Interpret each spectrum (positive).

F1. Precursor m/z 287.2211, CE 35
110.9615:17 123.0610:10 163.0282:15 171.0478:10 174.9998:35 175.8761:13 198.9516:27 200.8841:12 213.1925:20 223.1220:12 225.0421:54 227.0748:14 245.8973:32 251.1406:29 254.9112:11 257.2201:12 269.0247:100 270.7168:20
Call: Ion formula probably C16H31O4+. Some main peaks are unassigned, so the spectrum may be mixed. RT 14.9 min.

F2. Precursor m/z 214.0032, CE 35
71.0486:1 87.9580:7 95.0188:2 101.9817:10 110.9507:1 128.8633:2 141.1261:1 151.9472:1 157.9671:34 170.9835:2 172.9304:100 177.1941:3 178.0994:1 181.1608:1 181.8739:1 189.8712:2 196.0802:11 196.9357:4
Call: Reads as inorganic or metal-containing ion. RT 15.1 min.

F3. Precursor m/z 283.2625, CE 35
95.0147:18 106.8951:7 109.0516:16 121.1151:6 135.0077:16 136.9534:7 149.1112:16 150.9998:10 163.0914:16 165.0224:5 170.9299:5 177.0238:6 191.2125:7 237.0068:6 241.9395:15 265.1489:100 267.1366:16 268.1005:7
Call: Ion formula probably C18H35O2+. A better scan would help confirm this. Some main peaks are unassigned, so the spectrum may be mixed. RT 15.1 min.

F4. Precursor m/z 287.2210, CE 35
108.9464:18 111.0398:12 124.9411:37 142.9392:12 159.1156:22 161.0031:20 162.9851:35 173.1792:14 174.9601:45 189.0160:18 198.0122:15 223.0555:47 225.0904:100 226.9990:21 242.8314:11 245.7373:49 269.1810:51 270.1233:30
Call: Ion formula probably C16H31O4+. A better scan would help confirm this. Some main peaks are unassigned, so the spectrum may be mixed. RT 15.2 min.

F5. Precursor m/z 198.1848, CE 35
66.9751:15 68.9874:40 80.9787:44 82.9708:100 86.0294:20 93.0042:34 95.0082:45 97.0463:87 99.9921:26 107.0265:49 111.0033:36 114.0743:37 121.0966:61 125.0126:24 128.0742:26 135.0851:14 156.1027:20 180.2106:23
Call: Ion formula probably C12H24NO+. Some main peaks are unassigned, so the spectrum may be mixed. RT 15.2 min.

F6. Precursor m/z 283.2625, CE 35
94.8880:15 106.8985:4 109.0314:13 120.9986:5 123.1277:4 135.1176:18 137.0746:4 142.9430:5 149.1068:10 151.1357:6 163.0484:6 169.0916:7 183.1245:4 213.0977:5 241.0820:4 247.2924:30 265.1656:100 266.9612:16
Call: Ion formula probably C18H35O2+. A better scan would help confirm this. Some main peaks are unassigned, so the spectrum may be mixed. RT 15.3 min.

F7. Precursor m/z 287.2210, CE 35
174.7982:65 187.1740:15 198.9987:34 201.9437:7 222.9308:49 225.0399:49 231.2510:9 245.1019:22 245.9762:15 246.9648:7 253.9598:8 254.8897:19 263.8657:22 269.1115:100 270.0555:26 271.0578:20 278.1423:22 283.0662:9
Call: Ion formula probably C16H31O4+. A better scan would help confirm this. Some main peaks are unassigned, so the spectrum may be mixed. RT 15.3 min.

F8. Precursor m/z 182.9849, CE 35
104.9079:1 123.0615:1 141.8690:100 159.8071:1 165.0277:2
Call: Reads as inorganic or metal-containing ion. RT 15.4 min.

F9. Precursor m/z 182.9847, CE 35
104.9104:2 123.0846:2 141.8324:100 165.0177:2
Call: Reads as inorganic or metal-containing ion. RT 15.5 min.

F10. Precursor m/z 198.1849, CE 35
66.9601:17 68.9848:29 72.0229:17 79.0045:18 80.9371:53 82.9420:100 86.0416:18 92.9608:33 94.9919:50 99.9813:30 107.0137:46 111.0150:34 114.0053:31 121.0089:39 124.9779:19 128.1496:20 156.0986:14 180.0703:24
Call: Ion formula probably C12H24NO+. Some main peaks are unassigned, so the spectrum may be mixed. RT 15.6 min.

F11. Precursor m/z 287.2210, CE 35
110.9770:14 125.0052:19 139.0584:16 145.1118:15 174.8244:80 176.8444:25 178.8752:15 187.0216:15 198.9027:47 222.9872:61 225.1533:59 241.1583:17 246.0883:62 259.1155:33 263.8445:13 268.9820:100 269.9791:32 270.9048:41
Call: Ion formula probably C16H31O4+. A better scan would help confirm this. Some main peaks are unassigned, so the spectrum may be mixed. RT 15.6 min.

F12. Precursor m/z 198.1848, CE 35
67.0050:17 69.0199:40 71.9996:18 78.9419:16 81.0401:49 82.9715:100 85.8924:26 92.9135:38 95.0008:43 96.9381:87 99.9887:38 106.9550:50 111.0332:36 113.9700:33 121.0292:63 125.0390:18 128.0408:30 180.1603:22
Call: Ion formula probably C12H24NO+. Some main peaks are unassigned, so the spectrum may be mixed. RT 15.6 min.

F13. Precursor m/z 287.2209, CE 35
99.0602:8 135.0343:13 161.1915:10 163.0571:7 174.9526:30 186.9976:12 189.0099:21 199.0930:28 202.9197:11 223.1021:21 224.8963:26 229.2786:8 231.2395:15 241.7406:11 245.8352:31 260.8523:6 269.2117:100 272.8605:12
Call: Ion formula probably C16H31O4+. Some main peaks are unassigned, so the spectrum may be mixed. RT 15.7 min.

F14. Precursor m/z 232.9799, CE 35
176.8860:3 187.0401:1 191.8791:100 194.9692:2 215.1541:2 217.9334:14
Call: Reads as inorganic or metal-containing ion. RT 15.9 min.

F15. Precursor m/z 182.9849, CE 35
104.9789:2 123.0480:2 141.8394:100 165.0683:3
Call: Reads as inorganic or metal-containing ion. RT 15.9 min.

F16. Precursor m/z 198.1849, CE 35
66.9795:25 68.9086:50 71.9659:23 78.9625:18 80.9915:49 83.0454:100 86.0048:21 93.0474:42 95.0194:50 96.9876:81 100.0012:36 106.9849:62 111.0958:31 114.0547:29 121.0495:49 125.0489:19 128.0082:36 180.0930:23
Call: Ion formula probably C12H24NO+. Some main peaks are unassigned, so the spectrum may be mixed. The spectrum may be mixed. RT 16.0 min.

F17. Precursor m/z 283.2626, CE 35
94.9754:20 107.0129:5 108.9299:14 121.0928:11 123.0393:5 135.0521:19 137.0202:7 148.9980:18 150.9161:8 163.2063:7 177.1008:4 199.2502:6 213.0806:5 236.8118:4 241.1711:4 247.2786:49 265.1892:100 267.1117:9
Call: Ion formula probably C18H35O2+. A better scan would help confirm this. Some main peaks are unassigned, so the spectrum may be mixed. RT 16.1 min.

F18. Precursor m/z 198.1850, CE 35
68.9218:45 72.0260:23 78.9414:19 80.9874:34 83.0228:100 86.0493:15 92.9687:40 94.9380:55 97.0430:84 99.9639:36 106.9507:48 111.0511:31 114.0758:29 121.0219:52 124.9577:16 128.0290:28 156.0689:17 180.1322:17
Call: Ion formula probably C12H24NO+. Some main peaks are unassigned, so the spectrum may be mixed. RT 16.1 min.

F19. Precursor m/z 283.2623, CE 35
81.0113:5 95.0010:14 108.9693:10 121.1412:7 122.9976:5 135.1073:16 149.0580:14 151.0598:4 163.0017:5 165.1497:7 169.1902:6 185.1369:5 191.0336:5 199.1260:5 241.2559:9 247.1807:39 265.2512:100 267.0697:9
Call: C18H35O2+; most likely C18H34O2 as [M+H]+. No structure assigned. RT 16.1 min.

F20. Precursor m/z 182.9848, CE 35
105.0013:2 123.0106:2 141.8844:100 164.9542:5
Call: Reads as inorganic or metal-containing ion. The spectrum may be mixed. RT 16.3 min.

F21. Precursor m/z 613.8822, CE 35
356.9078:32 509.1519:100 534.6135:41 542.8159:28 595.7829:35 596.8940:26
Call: Reads as inorganic or metal-containing ion. RT 16.3 min.

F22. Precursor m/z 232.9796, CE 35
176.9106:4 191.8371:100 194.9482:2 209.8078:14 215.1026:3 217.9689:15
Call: Reads as inorganic or metal-containing ion. RT 16.4 min.

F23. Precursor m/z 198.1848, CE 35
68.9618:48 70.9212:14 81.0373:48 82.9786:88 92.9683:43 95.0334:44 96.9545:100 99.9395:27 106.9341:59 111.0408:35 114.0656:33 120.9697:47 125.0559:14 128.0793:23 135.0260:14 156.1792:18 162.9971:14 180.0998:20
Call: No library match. No formula scored well. The spectrum may be mixed. RT 16.4 min.

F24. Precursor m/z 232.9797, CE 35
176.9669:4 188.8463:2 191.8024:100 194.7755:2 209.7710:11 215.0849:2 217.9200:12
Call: Reads as inorganic or metal-containing ion. A better scan would help confirm this. RT 16.4 min.

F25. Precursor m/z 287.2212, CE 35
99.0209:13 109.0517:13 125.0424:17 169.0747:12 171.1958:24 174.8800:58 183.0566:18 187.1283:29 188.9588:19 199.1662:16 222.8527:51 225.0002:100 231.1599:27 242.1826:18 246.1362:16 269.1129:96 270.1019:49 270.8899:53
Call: Ion formula probably C16H31O4+. Some main peaks are unassigned, so the spectrum may be mixed. RT 16.5 min.

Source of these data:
Acquired on: LTQ-FT (Thermo Fisher Scientific)
Sample metadata: a blank or control run
Project: LC-MS analysis of parsley
Accession: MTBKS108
